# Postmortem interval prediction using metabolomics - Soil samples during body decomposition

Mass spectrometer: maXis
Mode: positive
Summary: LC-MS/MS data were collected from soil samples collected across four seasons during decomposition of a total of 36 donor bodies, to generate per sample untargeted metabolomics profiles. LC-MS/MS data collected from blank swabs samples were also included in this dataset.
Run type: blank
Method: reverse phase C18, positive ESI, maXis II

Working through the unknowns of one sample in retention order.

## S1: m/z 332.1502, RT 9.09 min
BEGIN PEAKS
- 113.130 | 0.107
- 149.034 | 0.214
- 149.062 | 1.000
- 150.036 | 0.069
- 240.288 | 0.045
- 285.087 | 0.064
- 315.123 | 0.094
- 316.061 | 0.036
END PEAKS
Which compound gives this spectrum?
Best ion formula, uncertain: C18H22NO5+. A better scan would help confirm this.
Annotated peaks: 315.123 C18H19O5+; 149.062 C9H9O2+

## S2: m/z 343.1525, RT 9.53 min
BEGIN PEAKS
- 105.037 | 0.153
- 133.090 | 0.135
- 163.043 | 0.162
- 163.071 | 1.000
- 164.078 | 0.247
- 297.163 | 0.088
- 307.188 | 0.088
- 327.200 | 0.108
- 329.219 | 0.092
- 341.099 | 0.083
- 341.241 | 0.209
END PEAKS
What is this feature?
The ion is C20H23O5+. A better scan would help confirm this. Some main peaks are unassigned, so the spectrum may be mixed.

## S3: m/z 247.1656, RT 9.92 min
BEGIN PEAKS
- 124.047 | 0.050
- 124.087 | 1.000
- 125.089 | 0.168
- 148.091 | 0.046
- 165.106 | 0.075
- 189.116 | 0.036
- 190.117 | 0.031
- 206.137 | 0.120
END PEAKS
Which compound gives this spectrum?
The ion at 124.087 would be the monomer if this is a proton-bound dimer. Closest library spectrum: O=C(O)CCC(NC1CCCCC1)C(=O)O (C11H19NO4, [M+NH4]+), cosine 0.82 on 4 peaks; too weak to name it. Ranked ion formulas (unconfirmed): C11H23N2O4+ (52% of fragment height); C16H23O2+ (30% of fragment height).

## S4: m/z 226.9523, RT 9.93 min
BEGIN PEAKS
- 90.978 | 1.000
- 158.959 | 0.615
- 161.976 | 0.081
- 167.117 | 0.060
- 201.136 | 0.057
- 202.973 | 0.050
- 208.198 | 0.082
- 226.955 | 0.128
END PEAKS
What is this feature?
Likely inorganic or metal-containing ion.

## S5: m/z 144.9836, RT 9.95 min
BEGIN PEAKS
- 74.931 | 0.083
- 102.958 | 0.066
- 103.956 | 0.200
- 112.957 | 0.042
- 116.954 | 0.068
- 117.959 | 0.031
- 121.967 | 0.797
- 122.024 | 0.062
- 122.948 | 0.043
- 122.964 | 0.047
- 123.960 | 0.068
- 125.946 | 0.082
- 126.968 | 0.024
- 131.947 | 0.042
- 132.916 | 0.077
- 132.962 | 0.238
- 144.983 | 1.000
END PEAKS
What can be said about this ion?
Best ion formula, uncertain: C5H2N2NaS+. A better scan would help confirm this. Some main peaks are unassigned, so the spectrum may be mixed.

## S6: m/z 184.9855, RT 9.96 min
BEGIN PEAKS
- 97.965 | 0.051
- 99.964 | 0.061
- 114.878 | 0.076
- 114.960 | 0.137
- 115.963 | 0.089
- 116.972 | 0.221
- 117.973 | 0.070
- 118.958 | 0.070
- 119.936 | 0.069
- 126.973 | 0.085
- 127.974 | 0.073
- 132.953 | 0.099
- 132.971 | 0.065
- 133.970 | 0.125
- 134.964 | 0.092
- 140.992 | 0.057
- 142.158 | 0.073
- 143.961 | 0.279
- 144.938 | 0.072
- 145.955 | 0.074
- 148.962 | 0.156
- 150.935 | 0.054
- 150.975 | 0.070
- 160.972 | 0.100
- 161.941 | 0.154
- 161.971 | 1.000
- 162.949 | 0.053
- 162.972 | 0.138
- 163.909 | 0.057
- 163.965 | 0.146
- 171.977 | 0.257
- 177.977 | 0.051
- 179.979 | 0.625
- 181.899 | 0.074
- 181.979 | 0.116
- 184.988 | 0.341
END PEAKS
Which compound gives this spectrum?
Likely inorganic or metal-containing ion. A better scan would help confirm this.

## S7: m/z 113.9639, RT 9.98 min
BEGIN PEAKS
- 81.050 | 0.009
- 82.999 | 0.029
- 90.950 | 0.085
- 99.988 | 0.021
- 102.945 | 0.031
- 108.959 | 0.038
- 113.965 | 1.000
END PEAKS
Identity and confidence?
Likely inorganic or metal-containing ion.

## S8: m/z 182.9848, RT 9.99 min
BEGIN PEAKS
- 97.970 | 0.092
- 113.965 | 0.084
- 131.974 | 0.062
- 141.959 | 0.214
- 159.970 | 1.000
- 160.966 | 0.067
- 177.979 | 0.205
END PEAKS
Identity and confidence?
Likely inorganic or metal-containing ion.

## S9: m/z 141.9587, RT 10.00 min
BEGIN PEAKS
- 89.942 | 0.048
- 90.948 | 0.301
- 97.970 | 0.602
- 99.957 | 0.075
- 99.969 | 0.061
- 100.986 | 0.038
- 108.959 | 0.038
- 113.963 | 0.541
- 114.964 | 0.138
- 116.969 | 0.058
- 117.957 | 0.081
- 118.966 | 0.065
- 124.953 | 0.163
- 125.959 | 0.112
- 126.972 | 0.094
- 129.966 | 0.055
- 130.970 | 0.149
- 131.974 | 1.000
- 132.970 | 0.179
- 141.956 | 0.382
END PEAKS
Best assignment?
Likely inorganic or metal-containing ion.
